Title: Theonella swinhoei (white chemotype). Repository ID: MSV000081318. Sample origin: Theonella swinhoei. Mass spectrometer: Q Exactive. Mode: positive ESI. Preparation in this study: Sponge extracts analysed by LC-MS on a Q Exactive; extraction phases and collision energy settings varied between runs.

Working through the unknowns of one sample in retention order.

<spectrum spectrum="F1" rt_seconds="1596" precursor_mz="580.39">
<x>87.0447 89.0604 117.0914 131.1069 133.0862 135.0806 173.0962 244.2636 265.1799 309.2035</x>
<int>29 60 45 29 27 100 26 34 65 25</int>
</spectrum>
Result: Low-mass fragments fit 135.0806 C9H11O+, 133.0862 C6H13O3+, 131.1069 C7H15O2+, 117.0914 C6H13O2+, 89.0604 C4H9O2+, 87.0447 C4H7O2+.

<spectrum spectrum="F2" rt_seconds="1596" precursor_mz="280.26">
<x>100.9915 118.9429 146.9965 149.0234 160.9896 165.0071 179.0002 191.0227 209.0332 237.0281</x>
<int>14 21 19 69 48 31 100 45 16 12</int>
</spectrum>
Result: No annotation.

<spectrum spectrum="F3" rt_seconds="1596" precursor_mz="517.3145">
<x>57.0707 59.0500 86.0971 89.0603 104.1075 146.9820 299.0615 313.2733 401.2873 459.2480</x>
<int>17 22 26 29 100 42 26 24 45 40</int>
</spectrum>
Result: Low-mass fragments fit 104.1075 C5H14NO+, 89.0603 C4H9O2+, 86.0971 C5H12N+, 59.0500 C3H7O+.

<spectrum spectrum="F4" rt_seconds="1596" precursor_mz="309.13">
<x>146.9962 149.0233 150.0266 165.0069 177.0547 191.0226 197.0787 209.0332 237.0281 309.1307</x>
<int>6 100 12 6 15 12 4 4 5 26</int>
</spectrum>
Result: No confident match or formula.

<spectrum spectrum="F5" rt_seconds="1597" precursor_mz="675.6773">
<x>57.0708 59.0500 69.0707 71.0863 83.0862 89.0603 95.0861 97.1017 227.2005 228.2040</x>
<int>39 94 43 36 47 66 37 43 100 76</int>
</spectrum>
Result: Low-mass fragments fit 97.1017 C7H13+, 95.0861 C7H11+, 89.0603 C4H9O2+, 83.0862 C6H11+, 71.0863 C5H11+, 69.0707 C5H9+, 59.0500 C3H7O+.

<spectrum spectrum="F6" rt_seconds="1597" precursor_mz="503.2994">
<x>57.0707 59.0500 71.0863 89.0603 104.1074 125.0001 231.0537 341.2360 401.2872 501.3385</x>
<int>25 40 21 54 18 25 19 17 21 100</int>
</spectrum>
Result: Low-mass fragments fit 104.1074 C5H14NO+, 89.0603 C4H9O2+, 71.0863 C5H11+, 59.0500 C3H7O+, 57.0707 C4H9+.

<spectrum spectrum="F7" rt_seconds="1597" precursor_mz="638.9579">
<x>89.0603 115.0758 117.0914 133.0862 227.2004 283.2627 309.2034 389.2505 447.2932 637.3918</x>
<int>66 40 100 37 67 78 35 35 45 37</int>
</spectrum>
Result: Low-mass fragments fit 133.0862 C6H13O3+, 117.0914 C6H13O2+, 115.0758 C6H11O2+, 89.0603 C4H9O2+.

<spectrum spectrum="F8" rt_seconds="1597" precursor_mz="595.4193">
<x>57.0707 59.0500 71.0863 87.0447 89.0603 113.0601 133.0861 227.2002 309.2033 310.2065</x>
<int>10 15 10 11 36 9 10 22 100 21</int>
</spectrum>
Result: Low-mass fragments fit 133.0861 C6H13O3+, 113.0601 C6H9O2+, 89.0603 C4H9O2+, 87.0447 C4H7O2+, 71.0863 C5H11+, 59.0500 C3H7O+.

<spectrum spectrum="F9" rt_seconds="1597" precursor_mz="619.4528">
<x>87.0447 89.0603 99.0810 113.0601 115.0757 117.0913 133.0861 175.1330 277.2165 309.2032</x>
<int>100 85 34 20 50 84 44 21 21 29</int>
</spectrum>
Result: Low-mass fragments fit 117.0913 C6H13O2+, 115.0757 C6H11O2+, 113.0601 C6H9O2+, 99.0810 C6H11O+, 89.0603 C4H9O2+, 87.0447 C4H7O2+.

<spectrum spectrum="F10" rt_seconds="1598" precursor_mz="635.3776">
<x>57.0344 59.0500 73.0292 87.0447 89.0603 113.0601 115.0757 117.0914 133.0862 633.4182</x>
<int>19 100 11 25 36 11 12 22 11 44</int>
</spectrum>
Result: Low-mass fragments fit 133.0862 C6H13O3+, 117.0914 C6H13O2+, 115.0757 C6H11O2+, 113.0601 C6H9O2+, 89.0603 C4H9O2+, 87.0447 C4H7O2+, 73.0292 C3H5O2+, 59.0500 C3H7O+.

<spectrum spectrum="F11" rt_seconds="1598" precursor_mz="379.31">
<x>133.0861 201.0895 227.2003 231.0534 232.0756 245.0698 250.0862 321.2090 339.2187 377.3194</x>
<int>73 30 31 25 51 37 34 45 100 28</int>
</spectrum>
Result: No confident match or formula.

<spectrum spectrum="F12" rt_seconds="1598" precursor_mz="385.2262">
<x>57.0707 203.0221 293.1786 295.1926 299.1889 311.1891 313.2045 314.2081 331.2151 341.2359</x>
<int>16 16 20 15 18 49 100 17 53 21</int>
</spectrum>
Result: Low-mass fragments fit 57.0707 C4H9+.

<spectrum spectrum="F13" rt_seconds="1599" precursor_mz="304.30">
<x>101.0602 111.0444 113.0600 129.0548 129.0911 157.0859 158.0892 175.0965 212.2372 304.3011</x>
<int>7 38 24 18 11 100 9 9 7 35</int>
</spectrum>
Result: Low-mass fragments fit 101.0602 C5H9O2+.

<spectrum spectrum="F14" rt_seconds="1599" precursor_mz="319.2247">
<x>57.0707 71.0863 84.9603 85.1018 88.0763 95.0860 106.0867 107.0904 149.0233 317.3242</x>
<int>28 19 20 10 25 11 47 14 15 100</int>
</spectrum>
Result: Low-mass fragments fit 106.0867 C4H12NO2+, 95.0860 C7H11+, 88.0763 C4H10NO+, 85.1018 C6H13+, 71.0863 C5H11+, 57.0707 C4H9+.

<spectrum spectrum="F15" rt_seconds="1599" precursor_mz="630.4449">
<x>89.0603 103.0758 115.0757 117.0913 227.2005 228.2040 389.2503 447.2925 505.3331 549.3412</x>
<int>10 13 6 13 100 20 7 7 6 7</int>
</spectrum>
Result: Low-mass fragments fit 117.0913 C6H13O2+, 115.0757 C6H11O2+, 103.0758 C5H11O2+, 89.0603 C4H9O2+.

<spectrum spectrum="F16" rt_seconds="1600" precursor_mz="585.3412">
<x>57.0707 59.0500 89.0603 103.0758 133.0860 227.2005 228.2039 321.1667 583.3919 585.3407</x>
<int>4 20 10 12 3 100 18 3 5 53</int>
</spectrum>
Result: Low-mass fragments fit 103.0758 C5H11O2+, 89.0603 C4H9O2+, 59.0500 C3H7O+.

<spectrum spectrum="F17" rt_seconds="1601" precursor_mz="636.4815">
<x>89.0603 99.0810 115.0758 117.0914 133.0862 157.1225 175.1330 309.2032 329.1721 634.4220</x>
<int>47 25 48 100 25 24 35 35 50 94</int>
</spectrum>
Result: Low-mass fragments fit 133.0862 C6H13O3+, 117.0914 C6H13O2+, 115.0758 C6H11O2+, 99.0810 C6H11O+, 89.0603 C4H9O2+.

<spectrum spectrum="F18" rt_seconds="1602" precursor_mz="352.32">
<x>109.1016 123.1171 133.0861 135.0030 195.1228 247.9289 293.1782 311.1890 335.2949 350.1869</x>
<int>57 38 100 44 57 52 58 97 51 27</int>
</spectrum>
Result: Low-mass fragments fit 133.0861 C6H13O3+, 123.1171 C9H15+, 109.1016 C8H13+.

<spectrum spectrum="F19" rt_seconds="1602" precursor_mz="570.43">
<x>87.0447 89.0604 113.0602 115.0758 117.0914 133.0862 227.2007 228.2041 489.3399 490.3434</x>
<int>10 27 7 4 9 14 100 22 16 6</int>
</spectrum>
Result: Low-mass fragments fit 133.0862 C6H13O3+, 117.0914 C6H13O2+, 113.0602 C6H9O2+, 89.0604 C4H9O2+, 87.0447 C4H7O2+.

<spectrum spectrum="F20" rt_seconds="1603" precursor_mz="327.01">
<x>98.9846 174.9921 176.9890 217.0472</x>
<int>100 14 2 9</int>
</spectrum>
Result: Not annotated.

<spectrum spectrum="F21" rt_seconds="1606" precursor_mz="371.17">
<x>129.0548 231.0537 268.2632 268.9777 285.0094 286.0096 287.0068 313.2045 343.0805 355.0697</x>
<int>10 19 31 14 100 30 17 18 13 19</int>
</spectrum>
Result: Likely siloxane background ion.

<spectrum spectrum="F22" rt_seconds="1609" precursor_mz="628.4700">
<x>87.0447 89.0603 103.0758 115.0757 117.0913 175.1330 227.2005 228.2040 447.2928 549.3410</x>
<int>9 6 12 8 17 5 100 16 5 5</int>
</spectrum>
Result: Low-mass fragments fit 117.0913 C6H13O2+, 115.0757 C6H11O2+, 103.0758 C5H11O2+, 89.0603 C4H9O2+, 87.0447 C4H7O2+.

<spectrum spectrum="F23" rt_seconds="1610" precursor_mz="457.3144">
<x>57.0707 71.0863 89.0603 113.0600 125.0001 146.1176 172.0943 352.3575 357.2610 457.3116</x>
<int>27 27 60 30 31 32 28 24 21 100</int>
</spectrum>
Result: Low-mass fragments fit 113.0600 C6H9O2+, 89.0603 C4H9O2+, 71.0863 C5H11+.

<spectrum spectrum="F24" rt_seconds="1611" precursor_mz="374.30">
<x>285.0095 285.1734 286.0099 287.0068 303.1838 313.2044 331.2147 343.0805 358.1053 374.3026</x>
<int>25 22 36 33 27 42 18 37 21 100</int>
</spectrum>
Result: Unassigned.

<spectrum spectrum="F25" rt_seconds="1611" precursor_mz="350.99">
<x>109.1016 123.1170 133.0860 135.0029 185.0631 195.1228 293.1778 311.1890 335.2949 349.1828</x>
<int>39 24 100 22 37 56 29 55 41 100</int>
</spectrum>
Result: Low-mass fragments fit 123.1170 C9H15+, 109.1016 C8H13+.

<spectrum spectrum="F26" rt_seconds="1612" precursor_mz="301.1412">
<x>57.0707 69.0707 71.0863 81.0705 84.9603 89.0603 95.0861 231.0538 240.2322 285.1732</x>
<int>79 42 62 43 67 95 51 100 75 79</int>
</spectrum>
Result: Low-mass fragments fit 95.0861 C7H11+, 89.0603 C4H9O2+, 81.0705 C6H9+, 71.0863 C5H11+, 69.0707 C5H9+, 57.0707 C4H9+.

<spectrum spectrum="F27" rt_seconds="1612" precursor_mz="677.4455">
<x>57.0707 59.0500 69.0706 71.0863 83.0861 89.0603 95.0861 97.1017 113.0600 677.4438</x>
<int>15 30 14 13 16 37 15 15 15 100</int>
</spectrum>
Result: Low-mass fragments fit 113.0600 C6H9O2+, 97.1017 C7H13+, 95.0861 C7H11+, 89.0603 C4H9O2+, 83.0861 C6H11+, 71.0863 C5H11+, 69.0706 C5H9+, 59.0500 C3H7O+, 57.0707 C4H9+.

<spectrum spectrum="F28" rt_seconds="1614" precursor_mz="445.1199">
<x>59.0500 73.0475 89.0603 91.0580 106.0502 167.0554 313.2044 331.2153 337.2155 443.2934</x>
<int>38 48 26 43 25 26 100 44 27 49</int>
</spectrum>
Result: Low-mass fragments fit 106.0502 C3H8NO3+, 89.0603 C4H9O2+, 59.0500 C3H7O+.

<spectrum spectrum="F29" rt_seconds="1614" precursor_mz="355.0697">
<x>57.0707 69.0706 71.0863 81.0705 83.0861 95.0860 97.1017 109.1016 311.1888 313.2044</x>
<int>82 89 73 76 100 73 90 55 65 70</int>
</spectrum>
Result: Low-mass fragments fit 109.1016 C8H13+, 97.1017 C7H13+, 95.0860 C7H11+, 83.0861 C6H11+, 81.0705 C6H9+, 71.0863 C5H11+, 69.0706 C5H9+, 57.0707 C4H9+.

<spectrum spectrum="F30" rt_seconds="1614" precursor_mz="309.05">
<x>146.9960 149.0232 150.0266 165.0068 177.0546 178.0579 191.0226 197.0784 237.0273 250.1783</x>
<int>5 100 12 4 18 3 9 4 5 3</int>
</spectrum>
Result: Not annotated.

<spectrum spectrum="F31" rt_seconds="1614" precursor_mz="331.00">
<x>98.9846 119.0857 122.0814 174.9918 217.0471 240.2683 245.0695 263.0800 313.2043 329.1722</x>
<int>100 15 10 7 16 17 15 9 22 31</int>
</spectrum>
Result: Low-mass fragments fit 122.0814 C4H12NO3+, 119.0857 C9H11+.

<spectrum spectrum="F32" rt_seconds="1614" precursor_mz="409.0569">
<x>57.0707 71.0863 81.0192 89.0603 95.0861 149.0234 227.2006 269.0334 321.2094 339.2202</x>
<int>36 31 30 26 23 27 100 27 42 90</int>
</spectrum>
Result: Low-mass fragments fit 95.0861 C7H11+, 89.0603 C4H9O2+, 71.0863 C5H11+, 57.0707 C4H9+.

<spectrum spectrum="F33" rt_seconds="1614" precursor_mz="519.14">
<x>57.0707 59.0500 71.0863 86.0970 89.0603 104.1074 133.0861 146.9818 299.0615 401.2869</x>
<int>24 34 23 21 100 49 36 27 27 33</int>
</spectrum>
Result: Low-mass fragments fit 133.0861 C6H13O3+, 104.1074 C5H14NO+, 89.0603 C4H9O2+, 86.0970 C5H12N+, 71.0863 C5H11+, 59.0500 C3H7O+.

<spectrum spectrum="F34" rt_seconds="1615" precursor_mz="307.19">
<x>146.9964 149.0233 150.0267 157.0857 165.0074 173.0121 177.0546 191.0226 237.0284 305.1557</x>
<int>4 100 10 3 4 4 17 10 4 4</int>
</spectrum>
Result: Unassigned.
